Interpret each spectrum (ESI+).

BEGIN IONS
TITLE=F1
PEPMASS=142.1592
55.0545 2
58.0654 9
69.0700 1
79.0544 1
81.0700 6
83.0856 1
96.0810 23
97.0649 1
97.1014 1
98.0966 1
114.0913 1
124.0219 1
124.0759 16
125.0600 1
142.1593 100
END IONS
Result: Tentative composition C9H20N+. Eluted at 521 s.

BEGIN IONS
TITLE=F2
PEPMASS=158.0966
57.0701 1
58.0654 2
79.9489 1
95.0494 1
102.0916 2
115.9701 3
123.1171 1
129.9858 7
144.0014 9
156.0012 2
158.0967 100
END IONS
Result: No annotation. Eluted at 522 s.

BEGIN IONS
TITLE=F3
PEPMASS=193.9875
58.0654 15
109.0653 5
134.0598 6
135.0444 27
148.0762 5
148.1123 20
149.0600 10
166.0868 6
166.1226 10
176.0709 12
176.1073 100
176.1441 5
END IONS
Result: No annotation. Eluted at 530 s.

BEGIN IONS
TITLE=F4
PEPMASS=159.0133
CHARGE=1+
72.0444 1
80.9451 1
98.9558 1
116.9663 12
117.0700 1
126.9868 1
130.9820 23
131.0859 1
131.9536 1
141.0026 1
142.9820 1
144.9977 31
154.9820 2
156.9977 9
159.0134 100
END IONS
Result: Losses from the precursor: C2H4 to 130.9820, C3H6 to 116.9663. Eluted at 529 s.

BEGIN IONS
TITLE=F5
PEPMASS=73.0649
53.0025 2
53.0389 4
55.0546 100 C4H7+
58.0416 4
73.0649 52 C4H9O+ precursor
END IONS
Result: C4H9O+; most likely C4H8O as [M+H]+. No structure assigned. Likely class: Organooxygen compounds. Eluted at 532 s.
Candidates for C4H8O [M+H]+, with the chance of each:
  47% Butanone, CCC(C)=O
  11% 2-methylpropanal, CC(C)C=O
  42% not listed

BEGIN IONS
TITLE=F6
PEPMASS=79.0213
61.0109 22 C2H5S+
62.0187 5
62.9901 2
63.9979 65
79.0213 100 C2H7OS+ precursor
END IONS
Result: Dimethyl sulfoxide, C[S+](C)[O-]; C2H6OS, [M+H]+. No standard was run. Eluted at 529 s.
Candidates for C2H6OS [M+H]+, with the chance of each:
  90% Dimethyl sulfoxide, C[S+](C)[O-]
  10% not listed

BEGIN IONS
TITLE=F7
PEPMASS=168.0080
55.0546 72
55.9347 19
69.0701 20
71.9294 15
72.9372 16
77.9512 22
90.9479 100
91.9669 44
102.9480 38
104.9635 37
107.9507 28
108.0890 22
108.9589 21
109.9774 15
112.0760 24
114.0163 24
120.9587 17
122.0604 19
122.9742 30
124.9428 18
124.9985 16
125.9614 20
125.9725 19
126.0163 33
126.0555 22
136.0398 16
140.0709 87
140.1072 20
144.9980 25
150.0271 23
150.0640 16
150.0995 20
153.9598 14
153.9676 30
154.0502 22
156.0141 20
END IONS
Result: Likely inorganic or metal-containing ion. A better scan would help confirm this. Eluted at 531 s.

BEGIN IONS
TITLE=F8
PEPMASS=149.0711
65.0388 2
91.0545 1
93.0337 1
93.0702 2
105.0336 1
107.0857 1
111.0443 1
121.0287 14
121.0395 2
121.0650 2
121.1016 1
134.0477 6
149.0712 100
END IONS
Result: The ion is C8H9N2O+. Eluted at 529 s.

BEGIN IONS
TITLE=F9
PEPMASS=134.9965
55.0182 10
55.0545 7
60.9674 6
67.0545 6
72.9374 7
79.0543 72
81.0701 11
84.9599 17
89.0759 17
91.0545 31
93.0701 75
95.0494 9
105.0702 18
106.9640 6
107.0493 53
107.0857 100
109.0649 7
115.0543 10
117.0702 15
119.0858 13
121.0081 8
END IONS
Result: Likely inorganic or metal-containing ion. A better scan would help confirm this. Eluted at 525 s.

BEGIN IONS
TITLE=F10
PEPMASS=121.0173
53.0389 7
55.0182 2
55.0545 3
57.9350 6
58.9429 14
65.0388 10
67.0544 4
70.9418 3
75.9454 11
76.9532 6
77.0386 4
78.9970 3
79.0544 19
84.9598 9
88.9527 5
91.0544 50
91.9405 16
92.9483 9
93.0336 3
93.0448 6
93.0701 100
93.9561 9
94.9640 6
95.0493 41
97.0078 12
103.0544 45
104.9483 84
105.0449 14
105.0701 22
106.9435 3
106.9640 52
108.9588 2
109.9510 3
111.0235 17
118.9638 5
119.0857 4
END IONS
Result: Unknown. Eluted at 521 s.

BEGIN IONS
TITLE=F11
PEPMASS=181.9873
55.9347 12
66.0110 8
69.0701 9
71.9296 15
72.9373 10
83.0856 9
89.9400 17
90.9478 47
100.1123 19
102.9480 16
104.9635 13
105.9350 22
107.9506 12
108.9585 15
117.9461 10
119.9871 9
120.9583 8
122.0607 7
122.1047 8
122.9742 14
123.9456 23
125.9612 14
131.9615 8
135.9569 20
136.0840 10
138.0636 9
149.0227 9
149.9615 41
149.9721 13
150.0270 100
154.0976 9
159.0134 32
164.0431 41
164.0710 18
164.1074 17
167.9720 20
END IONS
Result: Likely inorganic or metal-containing ion. Eluted at 528 s.

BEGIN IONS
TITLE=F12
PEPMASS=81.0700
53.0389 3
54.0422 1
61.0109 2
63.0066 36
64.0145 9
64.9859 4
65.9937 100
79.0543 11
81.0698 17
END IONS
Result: The ion is C6H9+. A better scan would help confirm this. Eluted at 524 s.

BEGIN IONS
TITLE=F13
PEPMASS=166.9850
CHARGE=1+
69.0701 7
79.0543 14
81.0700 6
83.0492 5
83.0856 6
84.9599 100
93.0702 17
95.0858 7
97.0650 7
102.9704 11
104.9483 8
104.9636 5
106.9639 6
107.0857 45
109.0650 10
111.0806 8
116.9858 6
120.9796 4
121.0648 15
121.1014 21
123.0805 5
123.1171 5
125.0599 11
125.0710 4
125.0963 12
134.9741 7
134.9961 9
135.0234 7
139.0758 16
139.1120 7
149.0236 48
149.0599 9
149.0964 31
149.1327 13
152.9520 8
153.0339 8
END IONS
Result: Unknown. Eluted at 529 s.

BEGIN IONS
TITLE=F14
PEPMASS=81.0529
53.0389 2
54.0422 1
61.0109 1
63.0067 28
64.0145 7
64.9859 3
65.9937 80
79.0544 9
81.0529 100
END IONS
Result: Tentative composition C5H6N+. The selected precursor is its M+1 isotope peak. Eluted at 525 s.

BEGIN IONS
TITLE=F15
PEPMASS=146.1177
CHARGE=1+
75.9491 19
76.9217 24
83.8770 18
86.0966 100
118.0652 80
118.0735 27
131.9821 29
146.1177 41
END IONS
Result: The ion is C7H16NO2+. Eluted at 530 s.

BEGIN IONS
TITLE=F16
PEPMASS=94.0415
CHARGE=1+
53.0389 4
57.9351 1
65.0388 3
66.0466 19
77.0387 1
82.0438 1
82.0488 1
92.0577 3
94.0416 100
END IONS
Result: Losses from the precursor: CO to 66.0466. Fragments with one fitting formula: 65.0388 C5H5+, 53.0389 C4H5+. Eluted at 525 s.

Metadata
MS platform: Q Exactive HF
Material: river surface water
Method: LC-HRMS Q Exactive HF, positive mode
Extract: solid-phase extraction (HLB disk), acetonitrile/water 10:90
Setting: river, Luxembourg monitoring
Project: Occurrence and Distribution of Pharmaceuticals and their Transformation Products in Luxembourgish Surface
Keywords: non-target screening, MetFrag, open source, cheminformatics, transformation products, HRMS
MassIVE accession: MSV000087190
